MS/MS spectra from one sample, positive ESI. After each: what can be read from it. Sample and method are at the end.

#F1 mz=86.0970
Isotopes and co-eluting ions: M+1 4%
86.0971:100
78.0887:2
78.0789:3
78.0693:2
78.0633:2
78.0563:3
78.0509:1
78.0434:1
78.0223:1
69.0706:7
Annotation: Ion formula probably C5H12N+. RT = 1105 s

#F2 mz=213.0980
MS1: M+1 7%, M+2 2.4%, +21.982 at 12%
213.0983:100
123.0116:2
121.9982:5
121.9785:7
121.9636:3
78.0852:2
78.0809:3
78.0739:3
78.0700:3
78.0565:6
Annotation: Ion formula C7H18NO4S+; adduct and structure open. What was isolated is the M+1 isotope of that ion. RT = 1105 s

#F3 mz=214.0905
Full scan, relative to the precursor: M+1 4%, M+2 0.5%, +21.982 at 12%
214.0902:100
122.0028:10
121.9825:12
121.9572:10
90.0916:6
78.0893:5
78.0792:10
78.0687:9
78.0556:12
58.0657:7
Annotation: Small ions: 90.0916 C4H12NO+, 78.0556 C2H8NO2+, 58.0657 C3H8N+. RT = 1125 s

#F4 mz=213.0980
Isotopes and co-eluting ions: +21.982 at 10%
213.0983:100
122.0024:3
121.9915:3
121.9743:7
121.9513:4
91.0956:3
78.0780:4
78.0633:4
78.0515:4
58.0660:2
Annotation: Ion formula C7H18NO4S+; adduct and structure open. What was isolated is the M+1 isotope of that ion. RT = 1182 s

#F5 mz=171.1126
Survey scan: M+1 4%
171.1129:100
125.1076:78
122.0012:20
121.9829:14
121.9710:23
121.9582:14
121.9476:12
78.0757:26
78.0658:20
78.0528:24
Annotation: Ion formula C8H15N2O2+; adduct and structure open. This scan alone may not settle the call. RT = 1184 s

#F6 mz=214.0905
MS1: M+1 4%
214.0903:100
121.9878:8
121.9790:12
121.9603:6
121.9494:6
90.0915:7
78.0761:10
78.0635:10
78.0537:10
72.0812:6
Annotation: Small ions: 90.0915 C4H12NO+, 72.0812 C4H10N+. RT = 1201 s

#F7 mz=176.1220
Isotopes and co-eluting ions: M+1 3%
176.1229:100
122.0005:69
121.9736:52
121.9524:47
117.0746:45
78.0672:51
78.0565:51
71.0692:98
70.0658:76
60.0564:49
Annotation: Small ions: 70.0658 C4H8N+. Possible markers: 70.0658 (proline immonium). RT = 1205 s

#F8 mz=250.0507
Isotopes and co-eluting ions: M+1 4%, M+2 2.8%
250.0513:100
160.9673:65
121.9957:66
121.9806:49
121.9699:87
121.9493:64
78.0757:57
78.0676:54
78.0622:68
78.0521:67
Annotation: Likely inorganic or metal-containing ion. This scan alone may not settle the call. Confidence 0.78. RT = 1274 s

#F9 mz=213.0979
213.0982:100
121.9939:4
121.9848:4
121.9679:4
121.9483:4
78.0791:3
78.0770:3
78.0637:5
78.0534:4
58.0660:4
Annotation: Ion formula C7H18NO4S+; adduct and structure open. What was isolated is the M+1 isotope of that ion. RT = 1336 s

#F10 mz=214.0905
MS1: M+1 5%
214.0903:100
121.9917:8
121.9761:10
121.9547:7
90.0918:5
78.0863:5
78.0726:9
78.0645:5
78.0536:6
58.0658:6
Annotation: Small ions: 90.0918 C4H12NO+, 58.0658 C3H8N+. RT = 1355 s

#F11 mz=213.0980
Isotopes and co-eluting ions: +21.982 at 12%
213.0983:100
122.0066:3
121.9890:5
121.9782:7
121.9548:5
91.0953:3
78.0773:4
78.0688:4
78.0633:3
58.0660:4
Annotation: Ion formula C7H18NO4S+; adduct and structure open. What was isolated is the M+1 isotope of that ion. RT = 1414 s

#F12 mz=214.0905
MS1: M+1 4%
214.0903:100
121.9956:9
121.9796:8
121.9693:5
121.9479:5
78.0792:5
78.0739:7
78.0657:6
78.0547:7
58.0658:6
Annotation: Small ions: 58.0658 C3H8N+. RT = 1433 s

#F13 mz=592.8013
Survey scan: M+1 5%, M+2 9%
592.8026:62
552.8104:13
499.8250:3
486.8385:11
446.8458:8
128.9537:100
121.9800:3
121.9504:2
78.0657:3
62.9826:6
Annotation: Likely inorganic or metal-containing ion. Confidence 0.80. RT = 1489 s

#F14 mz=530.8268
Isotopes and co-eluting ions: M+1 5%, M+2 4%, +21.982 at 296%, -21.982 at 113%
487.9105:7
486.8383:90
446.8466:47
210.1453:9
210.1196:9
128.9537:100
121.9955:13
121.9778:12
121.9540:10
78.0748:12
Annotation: Likely inorganic or metal-containing ion. Confidence 0.80. RT = 1490 s

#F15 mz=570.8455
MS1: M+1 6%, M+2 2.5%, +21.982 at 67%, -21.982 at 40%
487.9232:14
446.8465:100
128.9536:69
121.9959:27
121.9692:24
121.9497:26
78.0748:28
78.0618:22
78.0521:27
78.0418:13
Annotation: Likely inorganic or metal-containing ion. Confidence 0.80. RT = 1493 s

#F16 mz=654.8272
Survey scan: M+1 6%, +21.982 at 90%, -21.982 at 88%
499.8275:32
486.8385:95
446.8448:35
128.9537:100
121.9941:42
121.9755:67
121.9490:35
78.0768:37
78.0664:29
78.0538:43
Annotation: Likely inorganic or metal-containing ion. This scan alone may not settle the call. Confidence 0.78. RT = 1498 s

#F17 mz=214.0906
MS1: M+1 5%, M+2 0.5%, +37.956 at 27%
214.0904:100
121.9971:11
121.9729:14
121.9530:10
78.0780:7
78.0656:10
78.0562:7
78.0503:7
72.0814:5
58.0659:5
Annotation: Small ions: 72.0814 C4H10N+, 58.0659 C3H8N+. RT = 1586 s

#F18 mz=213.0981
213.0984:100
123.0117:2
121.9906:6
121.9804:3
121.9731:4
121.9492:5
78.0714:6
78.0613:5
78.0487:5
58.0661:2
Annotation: No confident match or formula. RT = 1600 s

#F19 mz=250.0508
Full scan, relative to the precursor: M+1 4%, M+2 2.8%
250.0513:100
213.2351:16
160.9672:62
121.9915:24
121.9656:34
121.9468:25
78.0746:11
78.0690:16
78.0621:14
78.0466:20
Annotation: Likely inorganic or metal-containing ion. This scan alone may not settle the call. Confidence 0.78. RT = 1610 s

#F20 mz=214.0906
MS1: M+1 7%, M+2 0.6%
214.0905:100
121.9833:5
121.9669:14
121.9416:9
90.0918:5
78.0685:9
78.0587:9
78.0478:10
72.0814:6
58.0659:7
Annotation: Small ions: 90.0918 C4H12NO+, 72.0814 C4H10N+, 58.0659 C3H8N+. RT = 1664 s

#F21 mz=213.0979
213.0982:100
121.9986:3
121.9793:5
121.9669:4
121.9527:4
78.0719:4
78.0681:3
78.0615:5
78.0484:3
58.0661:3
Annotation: Not annotated. RT = 1677 s

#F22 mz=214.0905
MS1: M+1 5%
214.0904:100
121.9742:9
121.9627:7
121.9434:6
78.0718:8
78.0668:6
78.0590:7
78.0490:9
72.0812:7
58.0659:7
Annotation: Small ions: 72.0812 C4H10N+, 58.0659 C3H8N+. RT = 1740 s

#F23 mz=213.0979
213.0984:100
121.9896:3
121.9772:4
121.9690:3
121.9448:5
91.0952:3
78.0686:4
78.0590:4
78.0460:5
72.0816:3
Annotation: Small ions: 72.0816 C4H10N+. RT = 1754 s

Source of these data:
Sample origin: Mus musculus
Mass spectrometer: Thermo Q Exactive HF hybrid Orbitrap
Study design: Mouse pancreatic cancer cells were treated with the glutamine antagonist DON, its pro-drug DRP-104, or vehicle to study effects on cellular metabolism. The design compares treated and vehicle cells by untargeted HILIC LC-MS metabolomics.
Sample metadata: material: cultured cells; treatment: vehicle (control); vehicle: Vehicle; chromatography: HILIC; SeQuant ZIC- pHILIC (150 x 2.1mm, 5um)
Project: Targeting Pancreatic Cancer Metabolic Dependencies through Glutamine Antagonism.
